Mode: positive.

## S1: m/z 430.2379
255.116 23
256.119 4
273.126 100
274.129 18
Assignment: Ion C23H32N3O5+, likely [M+H]+ of C23H31N3O5; structure open. Estimated probability 0.73. Eluted at 4.0 min.
Peak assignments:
273.126 C20H17O+
255.116 C20H15+

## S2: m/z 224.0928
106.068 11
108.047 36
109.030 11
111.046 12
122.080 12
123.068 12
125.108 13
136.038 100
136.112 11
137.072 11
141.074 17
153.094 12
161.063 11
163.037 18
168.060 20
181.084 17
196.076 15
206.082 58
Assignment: Ion C11H14NO4+, likely [M+H]+ of C11H13NO4; structure open. Some main peaks are unassigned, so the spectrum may be mixed. Eluted at 4.0 min.

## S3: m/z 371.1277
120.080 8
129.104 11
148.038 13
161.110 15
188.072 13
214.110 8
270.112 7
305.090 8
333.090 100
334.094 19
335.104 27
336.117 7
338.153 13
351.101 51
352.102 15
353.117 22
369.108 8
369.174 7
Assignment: Best ion formula, uncertain: C19H19N2O6+. This scan alone may not settle the call. Eluted at 4.0 min.

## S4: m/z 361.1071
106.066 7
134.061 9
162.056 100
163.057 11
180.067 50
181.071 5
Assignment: Formula: undetermined. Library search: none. Eluted at 4.0 min.

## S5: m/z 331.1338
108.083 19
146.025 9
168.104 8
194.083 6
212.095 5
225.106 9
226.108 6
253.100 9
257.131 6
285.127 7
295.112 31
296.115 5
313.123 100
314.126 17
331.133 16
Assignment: Precursor loses H2O to 313.123, 2 H2O to 295.112. Formula: undetermined. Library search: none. Eluted at 4.1 min.

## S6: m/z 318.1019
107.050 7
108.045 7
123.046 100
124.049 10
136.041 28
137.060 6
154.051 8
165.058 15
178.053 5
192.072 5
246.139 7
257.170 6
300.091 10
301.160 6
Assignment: Formula: undetermined. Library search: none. Eluted at 4.1 min.

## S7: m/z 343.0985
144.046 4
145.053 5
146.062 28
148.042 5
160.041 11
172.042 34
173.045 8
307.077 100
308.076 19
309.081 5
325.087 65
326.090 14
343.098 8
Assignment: Precursor loses H2O to 325.087, 2 H2O to 307.077. Formula: undetermined. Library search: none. Eluted at 4.1 min.

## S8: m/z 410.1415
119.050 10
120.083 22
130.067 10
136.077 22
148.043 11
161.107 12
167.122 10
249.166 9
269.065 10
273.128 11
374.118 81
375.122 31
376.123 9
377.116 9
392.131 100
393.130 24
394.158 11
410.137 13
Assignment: Precursor loses H2O to 392.131, 2 H2O to 374.118. Formula: undetermined. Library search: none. Eluted at 4.2 min.

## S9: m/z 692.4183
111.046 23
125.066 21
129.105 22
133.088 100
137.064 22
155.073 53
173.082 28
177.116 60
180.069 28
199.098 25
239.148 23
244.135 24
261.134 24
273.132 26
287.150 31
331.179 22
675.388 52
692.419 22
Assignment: Precursor loses NH3 to 675.388. Formula: undetermined. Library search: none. Eluted at 4.2 min.

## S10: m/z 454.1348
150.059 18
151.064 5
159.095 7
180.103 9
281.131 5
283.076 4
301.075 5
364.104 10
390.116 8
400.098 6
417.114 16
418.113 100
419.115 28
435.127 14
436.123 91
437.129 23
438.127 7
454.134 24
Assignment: Precursor loses H2O to 436.123, 2 H2O to 418.113. Tentative formulas, best first: C23H22FN3O4P+ (score 0.25, explains 88%); C20H23F2N3O5P+ (score 0.21, explains 88%). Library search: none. Eluted at 4.2 min.

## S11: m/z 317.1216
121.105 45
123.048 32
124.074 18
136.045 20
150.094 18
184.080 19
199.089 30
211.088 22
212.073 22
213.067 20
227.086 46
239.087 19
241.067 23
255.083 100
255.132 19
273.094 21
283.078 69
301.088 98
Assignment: Formula: undetermined. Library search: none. Eluted at 4.3 min.

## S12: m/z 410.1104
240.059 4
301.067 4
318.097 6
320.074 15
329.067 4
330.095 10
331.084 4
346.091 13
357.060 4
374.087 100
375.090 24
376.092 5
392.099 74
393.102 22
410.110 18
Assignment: Precursor loses H2O to 392.099, 2 H2O to 374.087, CH2O2 + H2O to 346.091. Tentative formulas, best first: C18H19F2N3O4P+ (score 0.77, explains 97%). The first would be C18H18F2N3O4P as [M+H]+. If C18H19F2N3O4P+: main product ions: 392.099 C18H17F2N3O3P+, 331.084 C16H16N2O4P+. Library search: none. Eluted at 4.3 min.

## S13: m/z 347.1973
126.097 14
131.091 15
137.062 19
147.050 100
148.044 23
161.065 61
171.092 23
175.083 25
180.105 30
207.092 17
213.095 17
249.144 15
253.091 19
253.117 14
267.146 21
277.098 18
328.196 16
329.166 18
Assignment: Formula: undetermined. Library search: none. Eluted at 4.4 min.

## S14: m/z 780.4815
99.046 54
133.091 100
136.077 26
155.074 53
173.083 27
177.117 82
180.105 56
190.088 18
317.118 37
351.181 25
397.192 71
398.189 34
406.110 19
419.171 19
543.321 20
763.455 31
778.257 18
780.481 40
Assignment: Precursor loses NH3 to 763.455. Formula: undetermined. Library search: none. Eluted at 4.4 min.

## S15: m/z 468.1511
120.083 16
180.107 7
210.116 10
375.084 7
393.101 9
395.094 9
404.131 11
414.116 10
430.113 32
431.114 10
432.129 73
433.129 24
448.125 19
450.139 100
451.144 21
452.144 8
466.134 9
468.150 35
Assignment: Precursor loses H2O to 450.139, 2 H2O to 432.129, CH2O2 + H2O to 404.131. Formula: undetermined. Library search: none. Eluted at 4.4 min.

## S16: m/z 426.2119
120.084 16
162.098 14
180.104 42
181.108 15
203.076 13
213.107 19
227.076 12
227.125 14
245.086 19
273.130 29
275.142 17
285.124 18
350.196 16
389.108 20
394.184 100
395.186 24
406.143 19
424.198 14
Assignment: Precursor loses CH4O to 394.184. Formula: undetermined. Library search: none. Eluted at 4.4 min.

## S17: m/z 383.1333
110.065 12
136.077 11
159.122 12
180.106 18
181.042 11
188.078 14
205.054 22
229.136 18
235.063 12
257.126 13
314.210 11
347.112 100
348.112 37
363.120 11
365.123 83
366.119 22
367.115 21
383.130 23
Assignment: Precursor loses H2O to 365.123, 2 H2O to 347.112. Tentative formulas, best first: C19H22ClF2N2O2+ (score 0.09, explains 79%). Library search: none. Eluted at 4.4 min.

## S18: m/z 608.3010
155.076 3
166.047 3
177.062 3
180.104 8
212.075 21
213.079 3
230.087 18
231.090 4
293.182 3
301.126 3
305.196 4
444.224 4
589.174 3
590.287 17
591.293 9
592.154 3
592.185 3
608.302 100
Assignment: Precursor loses H2O to 590.287. Tentative formulas, best first: C30H46N3O8S+ (score 0.13, explains 89%). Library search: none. Eluted at 4.5 min.

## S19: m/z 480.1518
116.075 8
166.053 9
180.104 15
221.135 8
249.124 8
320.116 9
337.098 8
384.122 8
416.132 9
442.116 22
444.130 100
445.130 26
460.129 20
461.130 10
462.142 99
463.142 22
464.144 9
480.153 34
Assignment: Precursor loses H2O to 462.142, 2 H2O to 444.130. Formula: undetermined. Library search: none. Eluted at 4.5 min.

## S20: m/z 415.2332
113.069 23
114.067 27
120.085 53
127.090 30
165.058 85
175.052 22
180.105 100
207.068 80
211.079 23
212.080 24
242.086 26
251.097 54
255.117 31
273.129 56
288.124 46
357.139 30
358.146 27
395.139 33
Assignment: Formula: undetermined. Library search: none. Eluted at 4.5 min.

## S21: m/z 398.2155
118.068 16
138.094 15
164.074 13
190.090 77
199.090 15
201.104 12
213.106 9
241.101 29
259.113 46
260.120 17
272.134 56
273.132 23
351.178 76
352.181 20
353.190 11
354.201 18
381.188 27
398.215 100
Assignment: Precursor loses NH3 to 381.188. Formula: undetermined. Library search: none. Eluted at 4.5 min.

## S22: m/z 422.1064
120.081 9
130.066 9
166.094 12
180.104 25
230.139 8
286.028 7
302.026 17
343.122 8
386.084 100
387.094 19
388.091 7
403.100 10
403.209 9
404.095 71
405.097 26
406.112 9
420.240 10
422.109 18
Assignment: Precursor loses H2O to 404.095, 2 H2O to 386.084. By mass alone: 120.081 C8H10N+. Formula: undetermined. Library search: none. Eluted at 4.6 min.

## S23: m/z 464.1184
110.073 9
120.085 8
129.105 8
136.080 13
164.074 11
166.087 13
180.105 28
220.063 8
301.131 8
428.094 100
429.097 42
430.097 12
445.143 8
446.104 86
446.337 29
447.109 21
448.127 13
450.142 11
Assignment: Precursor loses H2O to 446.104, 2 H2O to 428.094. Formula: undetermined. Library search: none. Eluted at 4.6 min.

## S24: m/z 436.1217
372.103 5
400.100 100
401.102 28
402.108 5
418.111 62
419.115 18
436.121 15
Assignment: Precursor loses H2O to 418.111, 2 H2O to 400.100. Tentative formulas, best first: C24H19FNO6+ (score 0.10, explains 87%). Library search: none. Eluted at 4.6 min.

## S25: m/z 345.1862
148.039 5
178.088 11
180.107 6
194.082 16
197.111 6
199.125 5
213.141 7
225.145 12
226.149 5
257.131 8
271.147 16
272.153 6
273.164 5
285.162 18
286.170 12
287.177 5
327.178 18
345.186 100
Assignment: Precursor loses C2H4O2 to 285.162. Formula: undetermined. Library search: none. Eluted at 4.6 min.

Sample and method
Organism: Homo sapiens
Instrument: maXis
Study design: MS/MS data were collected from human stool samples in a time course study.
Method: maXis instrument, MS/MS
Material: stool
Study: Human Stool Study from Human Stool
Accession: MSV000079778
